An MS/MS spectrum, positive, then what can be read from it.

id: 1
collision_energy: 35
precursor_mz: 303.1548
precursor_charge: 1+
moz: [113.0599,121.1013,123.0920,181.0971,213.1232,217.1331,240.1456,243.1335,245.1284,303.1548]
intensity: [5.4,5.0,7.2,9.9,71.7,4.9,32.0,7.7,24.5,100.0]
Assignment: [M+H]+ of C13H22N2O6; a weak lead is Mycosporine glutaminol, COC1=C(NC(CO)CCC(N)=O)CC(O)(CO)CC1=O or something close to it. This spectrum alone may not be enough to confirm it. Observed at 15.3 min.
Candidates for C13H22N2O6 [M+H]+, with the chance of each: Mycosporine glutaminol, COC1=C(NC(CO)CCC(N)=O)CC(O)(CO)CC1=O (0.45); Mycosporine-ornithine, COC1=C(NCCCC(N)C(=O)O)CC(O)(CO)CC1=O (0.05); other (0.50)
Annotated peaks: 303.1548 = C13H23N2O6+ (precursor); 213.1232 = C10H17N2O3+ (C3H6O3 lost); 181.0971 = C9H13N2O2+; 123.0920 = C7H11N2+; 121.1013 = C9H13+; 113.0599 = C6H9O2+

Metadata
Organism or sample type: Bacteroides thetaiotaomicron
MS platform: Thermo Q-Exactive HF
Method: HILIC-HRMS
Time: 24 h
Strain: ATCC 29148
Treatment: 13C-labelled inulin tracer
Material: microbial cells
Dataset: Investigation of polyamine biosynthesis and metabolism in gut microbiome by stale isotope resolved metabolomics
